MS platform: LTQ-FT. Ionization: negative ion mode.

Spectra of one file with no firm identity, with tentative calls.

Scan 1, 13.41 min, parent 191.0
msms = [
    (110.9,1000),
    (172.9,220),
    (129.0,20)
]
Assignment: Reads as inorganic or metal-containing ion. Estimated probability 0.80.

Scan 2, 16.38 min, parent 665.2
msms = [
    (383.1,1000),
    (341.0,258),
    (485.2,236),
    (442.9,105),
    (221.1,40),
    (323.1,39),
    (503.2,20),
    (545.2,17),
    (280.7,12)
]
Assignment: Tentative composition C31H37O16-. Estimated probability 0.52.

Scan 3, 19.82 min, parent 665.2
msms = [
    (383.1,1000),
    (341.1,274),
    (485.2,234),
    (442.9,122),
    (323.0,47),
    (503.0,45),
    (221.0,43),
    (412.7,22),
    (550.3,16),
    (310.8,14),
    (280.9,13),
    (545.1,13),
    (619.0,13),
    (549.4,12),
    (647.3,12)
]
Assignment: Tentative composition C24H41O21-.

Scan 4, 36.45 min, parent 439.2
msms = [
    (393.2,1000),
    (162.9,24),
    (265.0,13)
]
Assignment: Tentative composition C18H31O12-. Estimated probability 0.60.

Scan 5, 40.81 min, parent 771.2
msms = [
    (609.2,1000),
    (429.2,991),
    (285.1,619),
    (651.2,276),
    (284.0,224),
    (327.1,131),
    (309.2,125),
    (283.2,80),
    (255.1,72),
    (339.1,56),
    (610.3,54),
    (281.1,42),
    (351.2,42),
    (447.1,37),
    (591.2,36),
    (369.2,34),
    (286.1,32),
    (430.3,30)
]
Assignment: Tentative composition C33H39O21-. Estimated probability 0.58.
Candidates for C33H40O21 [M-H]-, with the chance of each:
Kaempferol 3-sophorotrioside, O=c1c(OC2OC(CO)C(O)C(O)C2OC2OC(CO)C(O)C(O)C2OC2OC(CO)C(O)C(O)C2O)c(-c2ccc(O)cc2)oc2cc(O)cc(O)c12 (0.29)
O=c1c(OC2OC(COC3OC(CO)C(O)C(O)C3O)C(O)C(O)C2OC2OC(CO)C(O)C(O)C2O)c(-c2ccc(O)cc2)oc2cc(O)cc(O)c12 (0.09)
something else (0.62)

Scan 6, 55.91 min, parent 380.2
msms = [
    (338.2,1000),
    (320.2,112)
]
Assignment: Tentative composition C20H30NO6-.

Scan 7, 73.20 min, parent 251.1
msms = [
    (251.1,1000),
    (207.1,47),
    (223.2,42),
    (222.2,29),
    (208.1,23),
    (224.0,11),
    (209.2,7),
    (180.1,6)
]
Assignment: Tentative composition C16H11O3-.

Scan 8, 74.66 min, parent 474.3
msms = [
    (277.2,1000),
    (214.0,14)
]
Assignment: Probably LPE 18:3, C23H42NO7P, as [M-H]-. Estimated probability 0.82.

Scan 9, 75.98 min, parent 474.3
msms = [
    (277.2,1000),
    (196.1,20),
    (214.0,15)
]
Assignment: Tentatively the lipid LPE 18:3 (C23H42NO7P, [M-H]-). Estimated probability 0.70.

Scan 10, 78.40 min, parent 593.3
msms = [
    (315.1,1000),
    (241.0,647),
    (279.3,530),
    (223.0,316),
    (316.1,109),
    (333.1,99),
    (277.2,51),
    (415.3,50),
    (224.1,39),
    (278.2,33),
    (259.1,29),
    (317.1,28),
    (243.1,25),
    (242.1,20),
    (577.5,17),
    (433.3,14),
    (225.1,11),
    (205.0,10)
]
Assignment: Tentatively the lipid LPI 18:3 (C27H47O12P, [M-H]-). Estimated probability 0.53.

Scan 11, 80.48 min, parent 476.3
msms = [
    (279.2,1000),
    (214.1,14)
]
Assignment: Probably LPE 18:2, C23H44NO7P, as [M-H]-. Estimated probability 0.71.

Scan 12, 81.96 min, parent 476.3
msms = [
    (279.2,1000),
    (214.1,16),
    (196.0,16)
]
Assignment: Tentatively the lipid LPE 18:2 (C23H44NO7P, [M-H]-). Estimated probability 0.52.

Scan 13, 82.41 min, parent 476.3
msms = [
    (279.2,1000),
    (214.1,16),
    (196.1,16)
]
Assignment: Tentatively the lipid LPE 18:2 (C23H44NO7P, [M-H]-). Estimated probability 0.52.

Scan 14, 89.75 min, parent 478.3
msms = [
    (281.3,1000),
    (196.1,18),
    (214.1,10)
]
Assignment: Tentative composition C23H45NO7P-.

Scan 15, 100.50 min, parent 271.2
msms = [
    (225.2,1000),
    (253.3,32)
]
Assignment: Ion formula C16H31O3-; adduct and structure open. This scan alone may not settle the call.

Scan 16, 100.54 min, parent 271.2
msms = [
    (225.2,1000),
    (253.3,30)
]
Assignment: Ion C16H31O3-, likely [M-H]- of C16H32O3; structure open.

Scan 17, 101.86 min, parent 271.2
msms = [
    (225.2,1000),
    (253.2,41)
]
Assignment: Tentative composition C16H31O3-.
